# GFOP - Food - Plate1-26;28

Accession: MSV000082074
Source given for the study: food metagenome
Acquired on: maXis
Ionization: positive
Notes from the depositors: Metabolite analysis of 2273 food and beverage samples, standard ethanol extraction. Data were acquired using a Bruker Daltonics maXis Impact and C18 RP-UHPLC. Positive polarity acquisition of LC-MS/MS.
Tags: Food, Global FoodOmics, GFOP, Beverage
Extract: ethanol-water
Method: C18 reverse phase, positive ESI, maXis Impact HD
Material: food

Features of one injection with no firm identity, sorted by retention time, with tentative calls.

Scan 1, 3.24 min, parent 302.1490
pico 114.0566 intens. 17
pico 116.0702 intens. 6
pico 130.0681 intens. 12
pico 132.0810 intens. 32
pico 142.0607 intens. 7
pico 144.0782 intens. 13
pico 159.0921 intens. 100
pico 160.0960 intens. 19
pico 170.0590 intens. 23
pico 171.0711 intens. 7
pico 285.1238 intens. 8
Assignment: Likely trp-pro, NC(Cc1c[nH]c2ccccc12)C(=O)N1CCCC1C(=O)O or a close isomer (C16H19N3O3, [M+H]+). Likely class: Carboxylic acids and derivatives. Estimated probability 0.85.
Peak assignments: 116.0702: C5H10NO2+ | 132.0810: C9H10N+ | 142.0607: C5H8N3O2+ | 159.0921: C10H11N2+ | 285.1238: C16H17N2O3+ (loss of NH3)
Structure candidates for C16H19N3O3 [M+H]+, most likely first: trp-pro, NC(Cc1c[nH]c2ccccc12)C(=O)N1CCCC1C(=O)O: 85% | other: 15%

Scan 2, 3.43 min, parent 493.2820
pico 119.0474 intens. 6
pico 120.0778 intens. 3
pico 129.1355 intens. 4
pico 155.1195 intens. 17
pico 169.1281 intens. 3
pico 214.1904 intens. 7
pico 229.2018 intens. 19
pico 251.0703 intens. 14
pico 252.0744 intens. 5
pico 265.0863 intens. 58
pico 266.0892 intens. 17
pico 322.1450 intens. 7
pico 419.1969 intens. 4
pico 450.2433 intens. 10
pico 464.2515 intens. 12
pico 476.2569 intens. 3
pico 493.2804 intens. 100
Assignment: Tentatively O=C1CC2NCCCNCCCCN(CCCN1)C(=O)C1c3c(cccc32)OC1c1ccc(O)cc1 or a related isomer (C28H36N4O4, [M+H]+). Estimated probability 0.51.
Peak assignments: 119.0474: C6H5N3+• | 214.1904: C11H24N3O+ | 229.2018: C11H25N4O+ | 251.0703: C16H11O3+ | 265.0863: C17H13O3+ | 322.1450: C20H20NO3+ | 419.1969: C25H27N2O4+ (loss of C3H10N2) | 476.2569: C28H34N3O4+ (loss of NH3) | 493.2804: precursor
Structure candidates for C28H36N4O4 [M+H]+, most likely first: O=C1C2c3cc(ccc3OC2c2ccc(O)cc2)C2CC(O)=NCCCN1CCCCNCCCN2: 27% | O=C1CC2NCCCNCCCCN(CCCN1)C(=O)C=Cc1ccc(O)c(c1)Oc1ccc2cc1: 15% | O=C1CC2NCCCNCCCCN(CCCN1)C(=O)C1c3c(cccc32)OC1c1ccc(O)cc1: 14% | other: 44%

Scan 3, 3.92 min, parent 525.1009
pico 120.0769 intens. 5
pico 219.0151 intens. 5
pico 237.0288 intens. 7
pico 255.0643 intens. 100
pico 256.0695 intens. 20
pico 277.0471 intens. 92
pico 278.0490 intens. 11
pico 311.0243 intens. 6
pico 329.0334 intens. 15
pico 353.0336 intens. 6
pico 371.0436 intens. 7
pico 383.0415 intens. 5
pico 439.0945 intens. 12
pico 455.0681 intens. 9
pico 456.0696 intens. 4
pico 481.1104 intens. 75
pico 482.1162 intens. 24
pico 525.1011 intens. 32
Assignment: Likely Malonyldaidzin, O=C(O)CC(=O)OCC1OC(Oc2ccc3c(=O)c(-c4ccc(O)cc4)coc3c2)C(O)C(O)C1O or a close isomer (C24H22O12, [M+Na]+). Estimated probability 0.81.
Peak assignments: 255.0643: C15H11O4+ | 277.0471: C15H10NaO4+ | 311.0243: C9H11O12+ | 383.0415: C19H11O9+ | 481.1104: C23H22NaO10+ (loss of CO2) | 525.1011: precursor
Structure candidates for C24H22O12 [M+Na]+, most likely first: Malonyldaidzin, O=C(O)CC(=O)OCC1OC(Oc2ccc3c(=O)c(-c4ccc(O)cc4)coc3c2)C(O)C(O)C1O: 43% | O=C(O)CC(=O)OCC1OC(Oc2cc(O)c3c(=O)c(-c4ccccc4)coc3c2)C(O)C(O)C1O: 7% | other: 50%

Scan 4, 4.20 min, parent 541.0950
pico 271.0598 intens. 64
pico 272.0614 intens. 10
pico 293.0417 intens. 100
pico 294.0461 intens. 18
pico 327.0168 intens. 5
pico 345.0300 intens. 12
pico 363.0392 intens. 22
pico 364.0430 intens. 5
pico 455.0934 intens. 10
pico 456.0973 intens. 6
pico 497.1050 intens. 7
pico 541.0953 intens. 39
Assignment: Likely Malonylgenistin, O=C(O)CC(=O)OCC1OC(Oc2cc(O)c3c(=O)c(-c4ccc(O)cc4)coc3c2)C(O)C(O)C1O or a close isomer (C24H22O13, [M+Na]+). Estimated probability 0.75.
Peak assignments: 271.0598: C15H11O5+ | 293.0417: C15H10NaO5+ | 327.0168: C7H12NaO13+ | 455.0934: C21H20NaO10+ (loss of C3H2O3) | 497.1050: C23H22NaO11+ (loss of CO2) | 541.0953: precursor
Structure candidates for C24H22O13 [M+Na]+, most likely first: Malonylgenistin, O=C(O)CC(=O)OCC1OC(Oc2cc(O)c3c(=O)c(-c4ccc(O)cc4)coc3c2)C(O)C(O)C1O: 23% | O=C(O)CC(=O)OCC1OC(Oc2cc(O)c3c(=O)cc(-c4ccc(O)cc4)oc3c2)C(O)C(O)C1O: 16% | other: 61%

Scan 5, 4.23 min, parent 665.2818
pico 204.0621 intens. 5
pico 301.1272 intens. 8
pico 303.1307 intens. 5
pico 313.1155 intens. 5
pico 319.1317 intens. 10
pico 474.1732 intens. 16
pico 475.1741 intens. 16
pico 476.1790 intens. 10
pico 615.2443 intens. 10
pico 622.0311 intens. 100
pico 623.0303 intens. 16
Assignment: Tentative composition C34H41N4O10+. Some main peaks are unassigned, so the spectrum may be mixed.

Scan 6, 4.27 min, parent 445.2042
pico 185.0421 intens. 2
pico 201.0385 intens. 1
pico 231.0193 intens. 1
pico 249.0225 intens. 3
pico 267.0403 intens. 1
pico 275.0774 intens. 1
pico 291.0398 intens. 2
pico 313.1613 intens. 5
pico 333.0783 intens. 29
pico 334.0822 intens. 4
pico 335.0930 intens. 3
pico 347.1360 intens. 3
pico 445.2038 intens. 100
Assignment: Tentatively 1-Octen-3-yl primeveroside, C=CC(CCCCC)OC1OC(COC2OCC(O)C(O)C2O)C(O)C(O)C1O or a related isomer (C19H34O10, [M+Na]+). Estimated probability 0.62.
Peak assignments: 185.0421: C6H10NaO5+ | 201.0385: C8H9O6+ | 249.0225: C6H10NaO9+ | 275.0774: C11H15O8+ | 313.1613: C14H26NaO6+ | 333.0783: C11H18NaO10+ | 335.0930: C11H20NaO10+ | 445.2038: precursor
Structure candidates for C19H34O10 [M+Na]+, most likely first: 1-Octen-3-yl primeveroside, C=CC(CCCCC)OC1OC(COC2OCC(O)C(O)C2O)C(O)C(O)C1O: 33% | other: 67%

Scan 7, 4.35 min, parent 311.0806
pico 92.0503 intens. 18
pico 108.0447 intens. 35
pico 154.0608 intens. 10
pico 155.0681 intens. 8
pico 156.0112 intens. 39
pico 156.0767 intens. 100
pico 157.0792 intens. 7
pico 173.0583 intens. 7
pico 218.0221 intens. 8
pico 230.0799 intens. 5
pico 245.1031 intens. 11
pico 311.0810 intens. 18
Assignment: [M+H]+ of C12H14N4O4S, probably Sulfadimethoxine, COc1cc(NS(=O)(=O)c2ccc(N)cc2)nc(OC)n1. Estimated probability 0.79.
Peak assignments: 92.0503: C6H6N+ (*c1ccc(N)cc1) | 108.0447: C6H6NO+ | 154.0608: C6H8N3O2+ (*Nc1cc(OC)nc(OC)n1) | 156.0112: C6H6NO2S+ (*S(=O)(=O)c1ccc(N)cc1) | 156.0767: C6H10N3O2+ (*Nc1cc(OC)nc(OC)n1) | 218.0221: C6H8N3O4S+ (*S(=O)(=O)Nc1cc(OC)nc(OC)n1) | 245.1031: C12H13N4O2+ (loss of H2O2S) | 311.0810: precursor
Structure candidates for C12H14N4O4S [M+H]+, most likely first: Sulfadimethoxine, COc1cc(NS(=O)(=O)c2ccc(N)cc2)nc(OC)n1: 79% | sulphamoprine, COc1cc(OC)nc(NS(=O)(=O)c2ccc(N)cc2)n1: 9% | Sulfadoxine, COc1ncnc(NS(=O)(=O)c2ccc(N)cc2)c1OC: 5% | other: 7%

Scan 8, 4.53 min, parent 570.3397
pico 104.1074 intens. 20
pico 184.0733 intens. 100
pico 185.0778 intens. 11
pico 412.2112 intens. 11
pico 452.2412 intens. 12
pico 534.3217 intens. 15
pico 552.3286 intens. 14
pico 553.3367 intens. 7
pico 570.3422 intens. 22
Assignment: A weak lead: LPC 18:1;O3, C26H52NO10P, [M+H]+. Estimated probability 0.91.
Peak assignments: 104.1074: C5H14NO+ | 184.0733: C5H15NO4P+ | 412.2112: C17H35NO8P+ | 452.2412: C20H39NO8P+ | 534.3217: C26H49NO8P+ (loss of 2 H2O) | 552.3286: C26H51NO9P+ (loss of H2O) | 570.3422: precursor

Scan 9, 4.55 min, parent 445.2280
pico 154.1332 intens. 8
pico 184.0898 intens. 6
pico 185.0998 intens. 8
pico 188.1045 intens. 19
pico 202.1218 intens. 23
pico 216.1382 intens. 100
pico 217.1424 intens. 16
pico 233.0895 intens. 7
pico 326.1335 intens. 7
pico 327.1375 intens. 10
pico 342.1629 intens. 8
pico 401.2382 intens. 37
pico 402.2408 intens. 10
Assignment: Neutral losses: CO2 to 401.2382. By mass alone: 154.1332 C8H16N3+.

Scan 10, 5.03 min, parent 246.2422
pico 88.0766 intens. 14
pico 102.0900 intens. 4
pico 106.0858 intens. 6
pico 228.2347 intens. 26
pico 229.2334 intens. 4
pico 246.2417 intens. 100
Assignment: Composition C14H32NO2+; not identified further. A better scan would help confirm this.

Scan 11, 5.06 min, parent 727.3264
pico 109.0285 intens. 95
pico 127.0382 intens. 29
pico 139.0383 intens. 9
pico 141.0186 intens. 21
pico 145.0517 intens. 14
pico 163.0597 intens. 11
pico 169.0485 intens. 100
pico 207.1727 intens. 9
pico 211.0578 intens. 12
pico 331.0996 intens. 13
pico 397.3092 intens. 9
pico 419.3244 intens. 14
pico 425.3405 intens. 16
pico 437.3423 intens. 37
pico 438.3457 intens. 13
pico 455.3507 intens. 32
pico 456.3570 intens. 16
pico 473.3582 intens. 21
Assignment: By mass alone: 141.0186 C6H5O4+, 109.0285 C6H5O2+.

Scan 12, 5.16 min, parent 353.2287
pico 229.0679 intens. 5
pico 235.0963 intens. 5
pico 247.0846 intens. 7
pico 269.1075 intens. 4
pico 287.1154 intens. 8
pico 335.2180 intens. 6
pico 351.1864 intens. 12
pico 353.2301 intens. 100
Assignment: Tentative composition C18H34NaO5+. A better scan would help confirm this.

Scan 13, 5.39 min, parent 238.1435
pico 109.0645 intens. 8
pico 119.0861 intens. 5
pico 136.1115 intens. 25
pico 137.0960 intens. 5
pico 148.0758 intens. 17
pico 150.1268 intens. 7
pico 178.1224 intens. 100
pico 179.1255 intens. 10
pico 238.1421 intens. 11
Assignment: Ion C13H20NO3+, likely [M+H]+ of C13H19NO3; structure open. Estimated probability 0.86.
Peak assignments: 109.0645: C7H9O+ | 119.0861: C9H11+ | 136.1115: C9H14N+ | 137.0960: C9H13O+ | 148.0758: C9H10NO+ (loss of C4H10O2) | 150.1268: C10H16N+ (loss of C3H4O3) | 178.1224: C11H16NO+ (loss of C2H4O2) | 238.1421: precursor

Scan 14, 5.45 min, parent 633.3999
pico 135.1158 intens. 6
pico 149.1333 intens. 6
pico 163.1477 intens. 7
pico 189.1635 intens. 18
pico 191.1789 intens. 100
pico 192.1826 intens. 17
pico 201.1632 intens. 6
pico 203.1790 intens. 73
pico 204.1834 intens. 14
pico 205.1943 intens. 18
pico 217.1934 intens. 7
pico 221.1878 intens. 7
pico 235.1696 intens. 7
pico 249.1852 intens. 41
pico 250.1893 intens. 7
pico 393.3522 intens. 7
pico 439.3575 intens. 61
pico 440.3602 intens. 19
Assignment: Likely Calenduloside E, CC1(C)CCC2(C(=O)O)CCC3(C)C(=CCC4C5(C)CCC(OC6OC(C(=O)O)C(O)C(O)C6O)C(C)(C)C5CCC43C)C2C1 or a close isomer (C36H56O9, [M+H]+). Likely class: Prenol lipids. Estimated probability 0.79.
Peak assignments: 149.1333: C11H17+ | 163.1477: C12H19+ | 189.1635: C14H21+ | 191.1789: C14H23+ | 201.1632: C15H21+ | 203.1790: C15H23+ | 205.1943: C15H25+ | 235.1696: C15H23O2+ | 249.1852: C16H25O2+ | 393.3522: C29H45+ | 439.3575: C30H47O2+
Structure candidates for C36H56O9 [M+H]+, most likely first: Calenduloside E, CC1(C)CCC2(C(=O)O)CCC3(C)C(=CCC4C5(C)CCC(OC6OC(C(=O)O)C(O)C(O)C6O)C(C)(C)C5CCC43C)C2C1: 79% | CC1CCC2(C(=O)O)CCC3(C)C(=CCC4C5(C)CCC(OC(=O)C(O)C(O)C(O)C(O)C=O)C(C)(C)C5CCC43C)C2C1C: 4% | other: 17%

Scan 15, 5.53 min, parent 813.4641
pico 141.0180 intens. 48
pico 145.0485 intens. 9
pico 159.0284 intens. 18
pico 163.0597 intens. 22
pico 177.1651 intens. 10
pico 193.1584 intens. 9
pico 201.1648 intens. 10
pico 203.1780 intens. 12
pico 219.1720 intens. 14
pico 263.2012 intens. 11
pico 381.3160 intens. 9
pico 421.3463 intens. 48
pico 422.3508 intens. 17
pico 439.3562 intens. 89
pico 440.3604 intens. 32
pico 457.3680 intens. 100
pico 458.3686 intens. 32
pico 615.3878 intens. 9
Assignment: Tentatively Kudzusaponin SA1, CC1(C)CC2C3=CCC4C5(C)CCC(OC6OC(C(=O)O)C(O)C(O)C6OC6OC(CO)C(O)C(O)C6O)C(C)(CO)C5CCC4(C)C3(C)CCC2(C)C(O)C1O or a related isomer (C42H68O15, [M+H]+). Estimated probability 0.52.
Peak assignments: 141.0180: C6H5O4+ | 159.0284: C6H7O5+ | 163.0597: C6H11O5+ | 193.1584: C13H21O+ | 201.1648: C15H21+ | 263.2012: C17H27O2+ | 381.3160: C27H41O+ | 421.3463: C30H45O+ | 439.3562: C30H47O2+ | 457.3680: C30H49O3+ | 615.3878: C36H55O8+
Structure candidates for C42H68O15 [M+H]+, most likely first: Kudzusaponin SA1, CC1(C)CC2C3=CCC4C5(C)CCC(OC6OC(C(=O)O)C(O)C(O)C6OC6OC(CO)C(O)C(O)C6O)C(C)(CO)C5CCC4(C)C3(C)CCC2(C)C(O)C1O: 35% | CC1(CO)CCC2(CO)C(O)CC3(C)C(=CCC4C5(C)CCC(OC6OC(C(=O)O)C(O)C(OC7OC(CO)C(O)C(O)C7O)C6O)C(C)(C)C5CCC43C)C2C1: 4% | CC1(CO)CC(O)C2(C)CCC3(C)C(=CCC4C5(C)CCC(OC6OC(C(=O)O)C(O)C(O)C6OC6OC(CO)C(O)C(O)C6O)C(C)(CO)C5CCC43C)C2C1: 4% | other: 57%
